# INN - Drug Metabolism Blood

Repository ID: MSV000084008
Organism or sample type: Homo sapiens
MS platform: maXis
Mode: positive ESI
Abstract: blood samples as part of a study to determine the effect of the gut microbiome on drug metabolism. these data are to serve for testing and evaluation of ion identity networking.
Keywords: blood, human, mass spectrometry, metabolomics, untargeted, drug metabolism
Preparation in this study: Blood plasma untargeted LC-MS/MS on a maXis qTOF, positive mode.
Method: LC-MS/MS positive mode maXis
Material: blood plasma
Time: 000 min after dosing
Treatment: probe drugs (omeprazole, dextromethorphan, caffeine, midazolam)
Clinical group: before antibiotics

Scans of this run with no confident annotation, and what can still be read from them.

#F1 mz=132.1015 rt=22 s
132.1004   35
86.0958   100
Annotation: [M+H]+ of C6H13NO2; a weak lead is Leucine, CC(C)CC(N)C(=O)O or something close to it. Confidence 0.58.
Ranked candidates for C6H13NO2 [M+H]+: Leucine, CC(C)CC(N)C(=O)O, p=58% | Isoleucine, CCC(C)C(N)C(=O)O, p=7% | none of these, p=35%
Fragment ions: 132.1004 C6H14NO2+ (precursor) | 86.0958 C5H12N+

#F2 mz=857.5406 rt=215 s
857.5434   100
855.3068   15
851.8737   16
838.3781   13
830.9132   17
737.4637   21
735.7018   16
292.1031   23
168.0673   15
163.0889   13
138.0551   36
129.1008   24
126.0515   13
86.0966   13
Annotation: Small ions: 86.0966 C5H12N+. No confident formula. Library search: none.

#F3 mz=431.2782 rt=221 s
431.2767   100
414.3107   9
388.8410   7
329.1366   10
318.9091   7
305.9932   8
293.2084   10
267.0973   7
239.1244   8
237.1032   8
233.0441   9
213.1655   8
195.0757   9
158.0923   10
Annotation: Best ion formula, uncertain: C26H39O5+. This ion alone may not settle the call.

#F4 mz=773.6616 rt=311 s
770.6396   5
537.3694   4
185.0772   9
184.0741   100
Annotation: A weak lead: SM 39:1;O2, C44H89N2O6P, [M+H]+. A better scan would help confirm this. Confidence 0.67.

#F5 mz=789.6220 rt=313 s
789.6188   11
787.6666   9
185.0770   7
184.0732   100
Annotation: Likely the lipid PC 36:1 (C44H86NO8P, [M+H]+). The selected precursor is its M+1 isotope peak. Confidence 0.74.

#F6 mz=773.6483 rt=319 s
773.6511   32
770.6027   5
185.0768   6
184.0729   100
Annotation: Likely the lipid SM 39:1;O2 (C44H89N2O6P, [M+H]+). Confidence 0.81.
Fragment ions: 773.6511 C44H90N2O6P+ (precursor) | 184.0729 C5H15NO4P+

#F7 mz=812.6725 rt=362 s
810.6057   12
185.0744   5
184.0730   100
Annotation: Best ion formula, uncertain: C47H92N2O6P+. The selected precursor is its M+1 isotope peak. Confidence 0.52.

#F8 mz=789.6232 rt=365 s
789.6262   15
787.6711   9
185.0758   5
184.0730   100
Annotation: Likely the lipid PC 36:1 (C44H86NO8P, [M+H]+). The selected precursor is its M+1 isotope peak. Confidence 0.78.
